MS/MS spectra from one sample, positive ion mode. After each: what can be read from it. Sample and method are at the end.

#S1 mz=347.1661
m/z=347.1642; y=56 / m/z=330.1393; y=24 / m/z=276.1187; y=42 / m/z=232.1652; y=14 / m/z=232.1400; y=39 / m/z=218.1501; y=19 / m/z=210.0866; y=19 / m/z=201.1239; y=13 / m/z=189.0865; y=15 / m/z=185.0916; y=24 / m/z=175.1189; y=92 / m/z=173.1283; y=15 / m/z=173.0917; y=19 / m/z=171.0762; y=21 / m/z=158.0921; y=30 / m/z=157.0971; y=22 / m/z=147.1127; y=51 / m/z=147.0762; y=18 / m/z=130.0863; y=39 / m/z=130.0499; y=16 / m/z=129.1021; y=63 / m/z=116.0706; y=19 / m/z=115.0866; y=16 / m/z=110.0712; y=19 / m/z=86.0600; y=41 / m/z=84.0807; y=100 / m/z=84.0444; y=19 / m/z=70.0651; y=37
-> Candidate ion formulas, none certain: C12H23N6O6+ (score 0.75, explains 100%). The first would be C12H22N6O6 as [M+H]+. Under C12H23N6O6+: main product ions: 276.1187 C10H18N3O6+, 175.1189 C6H15N4O2+, 147.1127 C6H15N2O2+, 129.1021 C6H13N2O+, 86.0600 C4H8NO+, 84.0807 C5H10N+. tR 0.7 min.

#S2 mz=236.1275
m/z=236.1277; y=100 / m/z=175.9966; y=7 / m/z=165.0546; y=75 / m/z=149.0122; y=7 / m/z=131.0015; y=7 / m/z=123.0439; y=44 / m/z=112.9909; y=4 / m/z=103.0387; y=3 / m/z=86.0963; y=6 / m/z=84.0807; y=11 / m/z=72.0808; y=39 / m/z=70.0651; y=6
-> Peaks explained: 165.0546 C9H9O3+, 123.0439 C7H7O2+, 84.0807 C5H10N+, 72.0808 C4H10N+. Likely formula C13H17NO3 ([M+H]+, ion C13H18NO3+). tR 2.2 min.
Chance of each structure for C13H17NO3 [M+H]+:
16% 3-(3,4-dihydroxyphenyl)-1-pyrrolidin-1-ylpropan-1-one, O=C(CCc1ccc(O)c(O)c1)N1CCCC1
4% 3-(4-hydroxyphenyl)-2-pyrrolidin-1-ylpropanoic acid, O=C(O)C(Cc1ccc(O)cc1)N1CCCC1
80% other

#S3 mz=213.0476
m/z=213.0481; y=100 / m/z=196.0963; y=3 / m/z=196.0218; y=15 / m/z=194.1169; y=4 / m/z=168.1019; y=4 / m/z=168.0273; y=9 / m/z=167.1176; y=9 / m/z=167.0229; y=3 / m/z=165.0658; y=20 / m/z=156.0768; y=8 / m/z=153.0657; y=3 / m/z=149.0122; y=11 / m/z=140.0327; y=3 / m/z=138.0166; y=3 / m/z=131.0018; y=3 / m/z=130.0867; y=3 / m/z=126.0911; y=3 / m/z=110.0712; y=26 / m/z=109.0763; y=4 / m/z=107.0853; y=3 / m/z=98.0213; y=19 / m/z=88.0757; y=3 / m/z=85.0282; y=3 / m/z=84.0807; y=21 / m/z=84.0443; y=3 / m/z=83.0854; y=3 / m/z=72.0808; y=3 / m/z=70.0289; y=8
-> Neutral losses: NH3 to 196.0218, CH3NO to 168.0273, C2H5NO2 to 138.0166. The ion is C6H10N2NaO5+. This scan alone may not settle the call. tR 0.7 min.

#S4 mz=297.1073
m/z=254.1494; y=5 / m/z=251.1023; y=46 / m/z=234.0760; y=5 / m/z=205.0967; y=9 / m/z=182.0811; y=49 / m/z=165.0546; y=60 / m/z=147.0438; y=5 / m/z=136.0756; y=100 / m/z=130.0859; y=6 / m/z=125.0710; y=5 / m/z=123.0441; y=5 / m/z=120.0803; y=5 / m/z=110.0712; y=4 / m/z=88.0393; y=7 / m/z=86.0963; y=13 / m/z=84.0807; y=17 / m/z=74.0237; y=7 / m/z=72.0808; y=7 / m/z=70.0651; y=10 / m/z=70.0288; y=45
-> Neutral losses: CH2O2 to 251.1023. Main product ions: 165.0546 C9H9O3+, 136.0756 C8H10NO+. Tentatively NC(CC(=O)NC(Cc1ccc(O)cc1)C(=O)O)C(=O)O (C13H16N2O6, [M+H]+). tR 2.3 min.
Chance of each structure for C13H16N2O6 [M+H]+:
60% NC(CC(=O)NC(Cc1ccc(O)cc1)C(=O)O)C(=O)O
9% Aspartyltyrosine, NC(CC(=O)O)C(=O)NC(Cc1ccc(O)cc1)C(=O)O
31% other

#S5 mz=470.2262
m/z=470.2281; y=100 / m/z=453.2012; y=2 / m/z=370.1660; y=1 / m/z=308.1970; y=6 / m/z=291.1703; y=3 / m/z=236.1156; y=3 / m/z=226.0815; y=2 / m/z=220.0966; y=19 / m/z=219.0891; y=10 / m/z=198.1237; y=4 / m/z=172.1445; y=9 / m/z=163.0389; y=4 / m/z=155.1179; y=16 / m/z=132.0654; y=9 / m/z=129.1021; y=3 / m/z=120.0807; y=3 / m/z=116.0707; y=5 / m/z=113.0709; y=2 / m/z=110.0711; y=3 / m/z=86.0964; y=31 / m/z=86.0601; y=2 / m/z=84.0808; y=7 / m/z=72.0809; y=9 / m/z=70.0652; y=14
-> Likely formula C25H31N3O6 ([M+H]+, ion C25H32N3O6+). This scan alone may not settle the call. tR 2.9 min.

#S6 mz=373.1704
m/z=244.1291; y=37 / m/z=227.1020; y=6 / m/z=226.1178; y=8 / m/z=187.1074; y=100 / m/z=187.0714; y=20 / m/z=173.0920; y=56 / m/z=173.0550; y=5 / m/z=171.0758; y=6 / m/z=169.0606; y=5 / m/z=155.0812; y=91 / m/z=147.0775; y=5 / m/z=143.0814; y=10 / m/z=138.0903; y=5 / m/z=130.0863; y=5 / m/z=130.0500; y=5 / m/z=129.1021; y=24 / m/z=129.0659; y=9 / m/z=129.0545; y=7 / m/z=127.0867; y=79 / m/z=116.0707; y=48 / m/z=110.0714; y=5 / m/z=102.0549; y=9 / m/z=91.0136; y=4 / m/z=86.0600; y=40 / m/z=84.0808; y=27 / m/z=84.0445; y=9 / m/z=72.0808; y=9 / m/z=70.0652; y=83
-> Neutral losses: C5H7NO3 to 244.1291. Main product ions: 187.1074 C8H15N2O3+, 155.0812 C7H11N2O2+, 70.0652 C4H8N+. Likely formula C15H24N4O7 ([M+H]+, ion C15H25N4O7+). tR 2.0 min.

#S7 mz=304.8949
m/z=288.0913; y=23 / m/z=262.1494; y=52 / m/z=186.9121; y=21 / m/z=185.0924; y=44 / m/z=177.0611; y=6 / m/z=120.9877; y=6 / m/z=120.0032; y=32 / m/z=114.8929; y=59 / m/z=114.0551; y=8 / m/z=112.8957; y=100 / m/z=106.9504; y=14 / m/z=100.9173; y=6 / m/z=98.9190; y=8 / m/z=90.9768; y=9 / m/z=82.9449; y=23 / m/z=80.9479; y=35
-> Reads as inorganic or metal-containing ion. tR 0.6 min.

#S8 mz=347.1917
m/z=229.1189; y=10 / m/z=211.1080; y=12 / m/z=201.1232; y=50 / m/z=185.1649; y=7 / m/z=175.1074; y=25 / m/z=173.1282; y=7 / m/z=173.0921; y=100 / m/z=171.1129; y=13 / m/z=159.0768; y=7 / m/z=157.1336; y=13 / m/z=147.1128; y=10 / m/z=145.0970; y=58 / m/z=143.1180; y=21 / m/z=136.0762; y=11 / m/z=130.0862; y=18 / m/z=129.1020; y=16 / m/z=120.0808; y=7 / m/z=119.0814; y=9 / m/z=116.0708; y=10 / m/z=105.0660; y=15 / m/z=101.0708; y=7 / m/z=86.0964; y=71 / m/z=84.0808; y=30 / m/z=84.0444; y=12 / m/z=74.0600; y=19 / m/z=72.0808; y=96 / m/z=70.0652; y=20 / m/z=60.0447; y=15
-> Peaks explained: 201.1232 C9H17N2O3+, 173.0921 C7H13N2O3+, 145.0970 C6H13N2O2+, 86.0964 C5H12N+, 84.0808 C5H10N+, 72.0808 C4H10N+. Tentative composition C14H27N4O6+. tR 2.5 min.

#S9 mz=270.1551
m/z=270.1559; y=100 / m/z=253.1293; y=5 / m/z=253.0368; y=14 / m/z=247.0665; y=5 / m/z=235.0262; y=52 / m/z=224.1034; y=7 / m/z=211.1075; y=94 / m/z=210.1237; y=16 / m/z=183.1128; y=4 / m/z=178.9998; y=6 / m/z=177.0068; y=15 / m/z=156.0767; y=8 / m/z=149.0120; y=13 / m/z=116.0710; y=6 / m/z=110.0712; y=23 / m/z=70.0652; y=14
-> Tentative composition C11H20N5O3+. tR 1.5 min.

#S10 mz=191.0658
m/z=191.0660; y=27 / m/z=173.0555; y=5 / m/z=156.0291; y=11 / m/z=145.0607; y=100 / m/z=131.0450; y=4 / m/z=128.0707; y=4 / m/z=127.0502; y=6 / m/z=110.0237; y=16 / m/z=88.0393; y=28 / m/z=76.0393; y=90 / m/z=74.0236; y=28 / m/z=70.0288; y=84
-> Neutral losses: H2O + NH3 to 156.0291, CH2O2 to 145.0607. Assigned ions: 145.0607 C5H9N2O3+, 76.0393 C2H6NO2+, 70.0288 C3H4NO+. Tentatively H-ASP(GLY-OH)-OH, NC(CC(=O)NCC(=O)O)C(=O)O (C6H10N2O5, [M+H]+). Likely class: Carboxylic acids and derivatives. tR 0.6 min.
Chance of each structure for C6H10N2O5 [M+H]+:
54% H-ASP(GLY-OH)-OH, NC(CC(=O)NCC(=O)O)C(=O)O
8% NC(CC(=O)O)C(=O)NCC(=O)O
38% other

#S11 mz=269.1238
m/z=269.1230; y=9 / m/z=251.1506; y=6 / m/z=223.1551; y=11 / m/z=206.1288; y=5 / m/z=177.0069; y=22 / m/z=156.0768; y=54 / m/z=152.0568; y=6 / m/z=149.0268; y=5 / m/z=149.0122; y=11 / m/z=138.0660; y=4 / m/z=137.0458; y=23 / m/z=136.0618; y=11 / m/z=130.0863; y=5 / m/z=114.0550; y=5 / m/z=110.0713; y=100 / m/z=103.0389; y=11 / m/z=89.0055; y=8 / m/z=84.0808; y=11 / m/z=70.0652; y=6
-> Main product ions: 156.0768 C6H10N3O2+, 137.0458 C5H5N4O+, 110.0713 C5H8N3+. Tentatively N-Acetyl-L-carnosine, CC(=O)NCCC(=O)NC(Cc1cnc[nH]1)C(=O)O or a related isomer (C11H16N4O4, [M+H]+). tR 0.7 min.
Chance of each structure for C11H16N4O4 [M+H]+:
47% N-Acetyl-L-carnosine, CC(=O)NCCC(=O)NC(Cc1cnc[nH]1)C(=O)O
5% Hydroxyprolyl-Histidine, O=C(O)C(Cc1cnc[nH]1)NC(=O)C1CC(O)CN1
3% CCC(=O)NCC(=O)NC(Cc1cnc[nH]1)C(=O)O
45% other

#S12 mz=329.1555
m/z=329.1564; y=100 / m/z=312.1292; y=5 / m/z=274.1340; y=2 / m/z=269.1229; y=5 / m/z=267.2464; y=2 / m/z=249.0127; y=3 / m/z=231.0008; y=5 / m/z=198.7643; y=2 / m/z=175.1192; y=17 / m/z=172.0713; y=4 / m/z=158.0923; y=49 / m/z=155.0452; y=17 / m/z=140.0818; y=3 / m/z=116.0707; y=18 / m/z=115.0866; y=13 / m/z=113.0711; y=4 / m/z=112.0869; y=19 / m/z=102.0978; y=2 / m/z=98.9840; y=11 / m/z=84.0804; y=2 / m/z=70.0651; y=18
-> Neutral losses: NH3 to 312.1292. Assigned ions: 175.1192 C6H15N4O2+, 158.0923 C6H12N3O2+, 155.0452 C6H7N2O3+, 116.0707 C5H10NO2+, 112.0869 C5H10N3+, 70.0651 C4H8N+. Likely formula C12H20N6O5 ([M+H]+, ion C12H21N6O5+). tR 0.9 min.

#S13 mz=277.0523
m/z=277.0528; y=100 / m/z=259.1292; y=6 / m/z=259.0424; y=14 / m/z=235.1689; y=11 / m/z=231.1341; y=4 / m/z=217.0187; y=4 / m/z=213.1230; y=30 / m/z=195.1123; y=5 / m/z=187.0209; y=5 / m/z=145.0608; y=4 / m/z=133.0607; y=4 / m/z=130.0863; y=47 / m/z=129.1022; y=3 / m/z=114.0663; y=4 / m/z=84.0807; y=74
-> Neutral losses: H2O to 259.0424. tR 0.6 min.

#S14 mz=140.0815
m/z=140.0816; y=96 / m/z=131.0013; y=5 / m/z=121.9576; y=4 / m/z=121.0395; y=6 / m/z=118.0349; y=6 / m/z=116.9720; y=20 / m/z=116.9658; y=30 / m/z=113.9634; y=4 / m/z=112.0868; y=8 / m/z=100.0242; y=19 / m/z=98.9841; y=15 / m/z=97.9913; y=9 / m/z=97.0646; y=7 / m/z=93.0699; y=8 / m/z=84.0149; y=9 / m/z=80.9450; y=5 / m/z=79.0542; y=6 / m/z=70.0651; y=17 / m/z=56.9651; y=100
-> Small ions: 112.0868 C5H10N3+, 93.0699 C7H9+, 70.0651 C4H8N+. tR 2.3 min.

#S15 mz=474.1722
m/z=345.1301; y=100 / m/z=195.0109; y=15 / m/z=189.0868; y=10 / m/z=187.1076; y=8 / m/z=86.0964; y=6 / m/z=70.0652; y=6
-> Peaks explained: 345.1301 C15H17N6O4+, 189.0868 C7H13N2O4+. Tentatively Folinic acid, Nc1nc(=O)c2c([nH]1)NCC(CNc1ccc(C(=O)NC(CCC(=O)O)C(=O)O)cc1)N2C=O (C20H23N7O7, [M+H]+). tR 2.5 min.
Chance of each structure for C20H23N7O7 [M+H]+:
56% Folinic acid, Nc1nc(=O)c2c([nH]1)NCC(CNc1ccc(C(=O)NC(CCC(=O)O)C(=O)O)cc1)N2C=O
9% CN1C(=O)c2nc(N)nc(=O)n2CC1CNc1ccc(C(=O)NC(CCC(=O)O)C(=O)O)cc1
8% Nc1nc(O)c2c(n1)NC(CNc1ccc(C(=O)NC(CCC(=O)O)C(=O)O)cc1)CN2C=O
7% 10-Formyltetrahydrofolate, Nc1nc2c(c(=O)[nH]1)NC(CN(C=O)c1ccc(C(=O)NC(CCC(=O)O)C(=O)O)cc1)CN2
20% other

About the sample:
Source: Ursus arctos
Mass spectrometer: Q Exactive
Run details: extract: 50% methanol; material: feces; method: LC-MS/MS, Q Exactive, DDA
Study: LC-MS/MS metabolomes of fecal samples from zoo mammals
